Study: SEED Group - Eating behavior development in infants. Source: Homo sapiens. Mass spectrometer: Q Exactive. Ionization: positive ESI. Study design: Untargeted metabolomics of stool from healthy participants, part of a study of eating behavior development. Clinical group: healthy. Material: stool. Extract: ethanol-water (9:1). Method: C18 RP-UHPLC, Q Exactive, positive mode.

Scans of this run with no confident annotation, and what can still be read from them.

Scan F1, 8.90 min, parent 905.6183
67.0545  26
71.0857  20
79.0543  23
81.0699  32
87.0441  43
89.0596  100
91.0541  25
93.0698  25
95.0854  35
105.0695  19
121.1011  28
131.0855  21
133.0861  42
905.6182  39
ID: C46H90NaO15+; most likely C46H90O15 as [M+Na]+. No structure assigned. This ion alone may not settle the call. Estimated probability 0.90.

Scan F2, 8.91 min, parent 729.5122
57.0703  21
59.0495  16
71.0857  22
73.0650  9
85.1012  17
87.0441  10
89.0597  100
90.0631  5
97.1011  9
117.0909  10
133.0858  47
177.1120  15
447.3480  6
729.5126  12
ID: Best ion formula, uncertain: C38H74NaO11+. This ion alone may not settle the call. Estimated probability 0.53.

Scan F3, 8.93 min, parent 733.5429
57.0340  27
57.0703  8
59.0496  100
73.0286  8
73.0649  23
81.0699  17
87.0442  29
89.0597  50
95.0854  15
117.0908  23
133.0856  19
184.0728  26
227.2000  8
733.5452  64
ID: C38H78NaO11+; most likely C38H78O11 as [M+Na]+. No structure assigned. This ion alone may not settle the call. Estimated probability 0.75.

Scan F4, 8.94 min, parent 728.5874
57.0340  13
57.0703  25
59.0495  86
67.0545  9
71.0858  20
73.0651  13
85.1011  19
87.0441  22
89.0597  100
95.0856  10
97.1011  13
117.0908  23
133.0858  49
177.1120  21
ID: C38H82NO11+; most likely C38H78O11 as [M+NH4]+. No structure assigned. Class: Organooxygen compounds. Estimated probability 0.89.
Chance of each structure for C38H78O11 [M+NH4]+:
CCCCCCCCCCCCCCCCCCOCCOCCOCCOCCOCCOCCOCCOCCOCCOCCO 11%
CCCCCCCCCCCCCCOCC(C)OCC(C)OCC(C)OCC(C)OCCOCCOCCOCCOCCOCCO 10%
CCCCCCCCCCCCCCCOCC(C)OCC(C)OCC(C)OCCOCCOCCOCCOCCOCCOCCO 5%
CCCCCCCCCCCCOCC(C)OCC(C)OCC(C)OCC(C)OCC(C)OCC(C)OCCOCCOCCOCCO 5%
CCCCCCCCCCCCCCCCOCC(C)OCC(C)OCCOCCOCCOCCOCCOCCOCCOCCO (in silico) 4%
other 65%

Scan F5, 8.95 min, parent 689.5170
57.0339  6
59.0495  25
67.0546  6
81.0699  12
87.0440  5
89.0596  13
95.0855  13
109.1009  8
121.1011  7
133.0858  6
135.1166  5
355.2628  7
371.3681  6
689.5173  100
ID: [M+Na]+ of C36H74O10; a weak lead is CCCCCCCCCCCCOCC(C)OCC(C)OCC(C)OCC(C)OCC(C)OCC(C)OCCOCCOCCO or something close to it. Class: Organooxygen compounds. This ion alone may not settle the call. Estimated probability 0.51.

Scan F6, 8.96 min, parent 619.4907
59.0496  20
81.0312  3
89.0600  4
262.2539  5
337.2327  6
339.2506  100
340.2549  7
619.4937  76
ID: Best ion formula, uncertain: C36H68NaO6+. Estimated probability 0.61.

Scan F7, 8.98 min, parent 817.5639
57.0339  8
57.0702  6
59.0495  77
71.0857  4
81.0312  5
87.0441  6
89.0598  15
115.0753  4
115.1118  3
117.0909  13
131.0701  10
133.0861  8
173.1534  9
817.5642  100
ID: [M+Na]+ of C42H82O13; a weak lead is CCCCCCCCCCCC(=O)OCCOCCOCCOCCOCCOCCOCCOCCOCCOCCOC(=O)CCCCCCCCC or something close to it. A better scan would help confirm this. Estimated probability 0.59.
Chance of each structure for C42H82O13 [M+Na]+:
CCCCCCCCCCCC(=O)OCCOCCOCCOCCOCCOCCOCCOCCOCCOCCOC(=O)CCCCCCCCC 59%
other 41%

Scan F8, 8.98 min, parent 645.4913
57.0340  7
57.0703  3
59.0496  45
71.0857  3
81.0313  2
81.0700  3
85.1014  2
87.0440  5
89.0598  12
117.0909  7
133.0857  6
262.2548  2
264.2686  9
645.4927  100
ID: C34H70NaO9+; most likely C34H70O9 as [M+Na]+. No structure assigned. Class: Organooxygen compounds. This ion alone may not settle the call. Estimated probability 0.89.

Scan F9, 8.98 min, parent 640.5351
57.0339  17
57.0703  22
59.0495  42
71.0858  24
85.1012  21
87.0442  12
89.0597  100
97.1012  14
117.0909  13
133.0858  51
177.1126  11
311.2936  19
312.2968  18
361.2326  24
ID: Main product ions: 311.2936 C20H39O2+, 85.1012 C6H13+, 71.0858 C5H11+, 59.0495 C3H7O+, 57.0703 C4H9+, 57.0339 C3H5O+. [M+NH4]+ of C34H70O9; a weak lead is CCCCCCCCCCCCCCCCCCOCCOCCOCCOCCOCCOCCOCCOCCO or something close to it. Class: Organooxygen compounds. Estimated probability 0.58.
Chance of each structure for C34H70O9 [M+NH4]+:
CCCCCCCCCCCCCCCCCCOCCOCCOCCOCCOCCOCCOCCOCCO 58%
other 42%

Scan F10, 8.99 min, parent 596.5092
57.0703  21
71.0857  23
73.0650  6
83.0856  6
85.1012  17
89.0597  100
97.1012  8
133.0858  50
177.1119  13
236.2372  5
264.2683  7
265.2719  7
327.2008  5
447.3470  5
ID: Fragment formulas: 264.2683 C18H34N+, 97.1012 C7H13+, 85.1012 C6H13+, 73.0650 C4H9O+, 71.0857 C5H11+, 57.0703 C4H9+. [M+NH4]+ of C32H66O8; a weak lead is CCCCCCCCCCCCCCCCCCOCCOCCOCCOCCOCCOCCOCCO or something close to it. Class: Organooxygen compounds. Estimated probability 0.51.
Chance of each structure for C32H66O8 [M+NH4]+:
CCCCCCCCCCCCCCCCCCOCCOCCOCCOCCOCCOCCOCCO 51%
other 49%

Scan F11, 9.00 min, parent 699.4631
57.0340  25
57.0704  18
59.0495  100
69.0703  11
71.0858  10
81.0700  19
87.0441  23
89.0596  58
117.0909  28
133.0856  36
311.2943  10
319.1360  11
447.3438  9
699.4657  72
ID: Fragments with one fitting formula: 117.0909 C6H13O2+, 89.0596 C4H9O2+, 87.0441 C4H7O2+, 81.0700 C6H9+, 69.0703 C5H9+, 59.0495 C3H7O+, 57.0704 C4H9+, 57.0340 C3H5O+. Commonly read as 89.0596 (polyethylene glycol unit), though other structures fit. Tentative formulas, best first: C33H67N2O13+, score 0.10. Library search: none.

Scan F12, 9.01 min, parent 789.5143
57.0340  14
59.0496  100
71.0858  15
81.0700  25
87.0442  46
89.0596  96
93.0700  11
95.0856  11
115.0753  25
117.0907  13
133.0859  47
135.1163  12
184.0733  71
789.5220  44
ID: Fragments with one fitting formula: 133.0859 C6H13O3+, 115.0753 C6H11O2+, 89.0596 C4H9O2+, 87.0442 C4H7O2+, 81.0700 C6H9+, 71.0858 C5H11+, 59.0496 C3H7O+, 57.0340 C3H5O+. Commonly read as 133.0859 (polyethylene glycol unit), 89.0596 (polyethylene glycol unit), though other structures fit. No confident formula. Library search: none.

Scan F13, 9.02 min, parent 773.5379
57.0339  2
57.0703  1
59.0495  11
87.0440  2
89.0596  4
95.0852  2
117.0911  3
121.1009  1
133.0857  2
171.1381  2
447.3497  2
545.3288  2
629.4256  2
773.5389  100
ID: [M+Na]+ of C40H78O12; a weak lead is CCCCCCCCCCCC(=O)OCCOCCOCCOCCOCCOCCOCCOCCOCCOC(=O)CCCCCCCCC or something close to it. This ion alone may not settle the call. Estimated probability 0.50.

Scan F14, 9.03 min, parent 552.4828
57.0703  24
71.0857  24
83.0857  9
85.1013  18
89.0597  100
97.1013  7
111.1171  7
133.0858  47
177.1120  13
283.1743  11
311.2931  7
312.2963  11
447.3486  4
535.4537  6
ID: [M+NH4]+ of C30H62O7; a weak lead is CCCCCCCCCCCCCCCCCCOCCOCCOCCOCCOCCOCCO or something close to it. Class: Organooxygen compounds. Estimated probability 0.66.
Chance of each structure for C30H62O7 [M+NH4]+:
CCCCCCCCCCCCCCCCCCOCCOCCOCCOCCOCCOCCO 66%
other 34%

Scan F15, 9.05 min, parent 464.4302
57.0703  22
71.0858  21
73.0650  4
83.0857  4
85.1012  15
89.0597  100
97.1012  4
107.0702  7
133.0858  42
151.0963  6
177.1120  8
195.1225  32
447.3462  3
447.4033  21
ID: Precursor loses NH3 to 447.4033. [M+NH4]+ of C26H54O5; a weak lead is 2-[2-[2-(2-octadecoxyethoxy)ethoxy]ethoxy]ethanol, CCCCCCCCCCCCCCCCCCOCCOCCOCCOCCO or something close to it. Class: Organooxygen compounds. Estimated probability 0.68.
Chance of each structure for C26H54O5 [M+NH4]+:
2-[2-[2-(2-octadecoxyethoxy)ethoxy]ethoxy]ethanol, CCCCCCCCCCCCCCCCCCOCCOCCOCCOCCO 68%
other 32%

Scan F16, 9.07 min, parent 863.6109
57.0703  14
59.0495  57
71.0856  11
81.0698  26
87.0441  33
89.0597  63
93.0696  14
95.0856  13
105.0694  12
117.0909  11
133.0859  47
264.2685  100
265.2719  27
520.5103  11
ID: Fragments with one fitting formula: 133.0859 C6H13O3+, 95.0856 C7H11+, 93.0696 C7H9+, 89.0597 C4H9O2+, 87.0441 C4H7O2+, 81.0698 C6H9+, 59.0495 C3H7O+, 57.0703 C4H9+. Commonly read as 133.0859 (polyethylene glycol unit), 89.0597 (polyethylene glycol unit), though other structures fit. No confident formula. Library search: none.

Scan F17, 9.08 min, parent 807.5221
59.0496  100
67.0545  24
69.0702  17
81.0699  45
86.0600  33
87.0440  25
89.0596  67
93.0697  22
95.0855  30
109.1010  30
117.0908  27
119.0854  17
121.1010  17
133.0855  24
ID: Fragments with one fitting formula: 109.1010 C8H13+, 95.0855 C7H11+, 89.0596 C4H9O2+, 87.0440 C4H7O2+, 86.0600 C4H8NO+, 81.0699 C6H9+, 67.0545 C5H7+, 59.0496 C3H7O+. Commonly read as 89.0596 (polyethylene glycol unit), though other structures fit. No confident formula. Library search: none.

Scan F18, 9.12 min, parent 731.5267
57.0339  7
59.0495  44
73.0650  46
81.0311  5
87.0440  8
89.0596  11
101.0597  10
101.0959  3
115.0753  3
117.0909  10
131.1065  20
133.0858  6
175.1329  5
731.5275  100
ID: C38H76NaO11+; most likely C38H76O11 as [M+Na]+. No structure assigned. This ion alone may not settle the call. Estimated probability 0.72.

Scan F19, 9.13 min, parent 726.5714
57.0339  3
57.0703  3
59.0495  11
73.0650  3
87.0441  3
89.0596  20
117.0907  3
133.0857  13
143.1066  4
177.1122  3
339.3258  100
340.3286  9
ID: C38H80NO11+; most likely C38H76O11 as [M+NH4]+. No structure assigned. Estimated probability 0.74.
Chance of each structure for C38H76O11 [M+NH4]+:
CCCCCCCCC=CCCCCCCCCOCCOCCOCCOCCOCCOCCOCCOCCOCCOCCO 23%
CCCCCCCCCCCCCCCCCCCC(=O)OCCOCCOCCOCCOCCOCCOCCOCCOCCO (in silico) 11%
other 66%

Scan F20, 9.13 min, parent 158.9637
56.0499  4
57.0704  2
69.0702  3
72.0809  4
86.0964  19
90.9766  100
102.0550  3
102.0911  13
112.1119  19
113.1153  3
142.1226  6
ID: No confident formula. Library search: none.

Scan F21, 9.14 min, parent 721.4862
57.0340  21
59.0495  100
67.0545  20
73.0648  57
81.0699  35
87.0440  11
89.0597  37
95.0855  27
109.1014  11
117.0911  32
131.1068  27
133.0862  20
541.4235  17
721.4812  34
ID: Precursor loses C6H12O6 to 541.4235. C39H70NaO10+; most likely C39H70O10 as [M+Na]+. No structure assigned. Estimated probability 0.85.

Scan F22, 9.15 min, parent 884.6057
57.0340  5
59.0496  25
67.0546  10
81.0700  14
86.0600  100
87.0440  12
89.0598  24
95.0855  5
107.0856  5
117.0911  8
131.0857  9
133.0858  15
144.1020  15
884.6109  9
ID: A weak lead: Hex2Cer 34:1;O2, C46H87NO13, [M+Na]+. This ion alone may not settle the call. Estimated probability 0.63.

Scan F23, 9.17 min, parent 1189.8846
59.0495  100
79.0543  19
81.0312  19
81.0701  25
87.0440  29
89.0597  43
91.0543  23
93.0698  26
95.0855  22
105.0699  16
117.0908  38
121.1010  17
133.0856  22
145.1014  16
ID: Fragments with one fitting formula: 95.0855 C7H11+, 93.0698 C7H9+, 91.0543 C7H7+, 89.0597 C4H9O2+, 87.0440 C4H7O2+, 81.0701 C6H9+, 79.0543 C6H7+, 59.0495 C3H7O+. Commonly read as 91.0543 (benzyl or tropylium), 89.0597 (polyethylene glycol unit), though other structures fit. No confident formula. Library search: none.

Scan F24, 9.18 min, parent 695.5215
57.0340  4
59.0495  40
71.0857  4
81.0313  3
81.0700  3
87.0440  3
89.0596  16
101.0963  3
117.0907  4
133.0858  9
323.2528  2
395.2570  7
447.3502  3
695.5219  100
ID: C42H72NaO6+; most likely C42H72O6 as [M+Na]+. No structure assigned. A better scan would help confirm this. Estimated probability 0.75.

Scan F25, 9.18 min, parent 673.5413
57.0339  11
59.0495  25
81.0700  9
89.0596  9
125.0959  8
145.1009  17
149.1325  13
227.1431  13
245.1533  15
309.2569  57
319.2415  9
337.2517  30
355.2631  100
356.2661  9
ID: C42H73O6+; most likely C42H72O6 as [M+H]+. No structure assigned. Class: Steroids and steroid derivatives. Estimated probability 0.75.
Chance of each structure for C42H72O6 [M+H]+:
CCCCCCC(O)CCCCCCCCCCC(=O)OC1CCC2(C)C(CCC3C2CC(=O)C2(C)C(C(C)CCC(=O)O)CCC32)C1 (in silico) 9%
CCCCCCCCC=CCCCCCCCC(=O)OC1CCC2(C)C(C1)CC(O)C1C2CC(O)C2(C)C(C(C)CCC(=O)O)CCC12 3%
other 88%

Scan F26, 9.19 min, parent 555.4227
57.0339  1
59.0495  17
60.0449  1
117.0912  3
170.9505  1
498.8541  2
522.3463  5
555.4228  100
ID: C30H60NaO7+; most likely C30H60O7 as [M+Na]+. No structure assigned. This ion alone may not settle the call. Estimated probability 0.75.

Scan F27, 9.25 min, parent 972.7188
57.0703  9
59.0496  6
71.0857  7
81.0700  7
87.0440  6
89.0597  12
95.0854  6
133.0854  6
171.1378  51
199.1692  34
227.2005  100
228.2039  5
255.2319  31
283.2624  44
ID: C50H102NO16+; most likely C50H98O16 as [M+NH4]+. No structure assigned. Class: Glycerolipids. A better scan would help confirm this. Estimated probability 0.86.
Chance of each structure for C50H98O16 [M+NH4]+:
CCCCCCCCCCCC(=O)OCCOCCOCCOCCOCCOCCOCCOCCOCCOCCOCCOCCOCCOC(=O)CCCCCCCCCCC 30%
CCCCCCCCCCCCCC(=O)OCCOCCOCCOCCOCCOCCOCCOCCOCCOCCOCCOCCOCCOC(=O)CCCCCCCCC (in silico) 6%
other 64%

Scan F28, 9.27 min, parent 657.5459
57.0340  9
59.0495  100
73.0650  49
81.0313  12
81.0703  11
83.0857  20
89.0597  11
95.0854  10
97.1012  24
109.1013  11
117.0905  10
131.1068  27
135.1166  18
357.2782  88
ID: Best ion formula, uncertain: C42H73O5+. This ion alone may not settle the call. Estimated probability 0.58.

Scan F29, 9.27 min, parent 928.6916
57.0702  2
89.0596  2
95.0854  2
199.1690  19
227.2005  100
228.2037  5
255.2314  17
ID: [M+NH4]+ of C48H94O15; a weak lead is CCCCCCCCCCCC(=O)OCCOCCOCCOCCOCCOCCOCCOCCOCCOCCOCCOCCOC(=O)CCCCCCCCCCC or something close to it. Class: Glycerolipids. Estimated probability 0.54.
Chance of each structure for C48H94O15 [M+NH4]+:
CCCCCCCCCCCC(=O)OCCOCCOCCOCCOCCOCCOCCOCCOCCOCCOCCOCCOC(=O)CCCCCCCCCCC 54%
CCCCCCCCCCCCCC(=O)OCCOCCOCCOCCOCCOCCOCCOCCOCCOCCOCCOCCOC(=O)CCCCCCCCC (in silico) 5%
other 41%
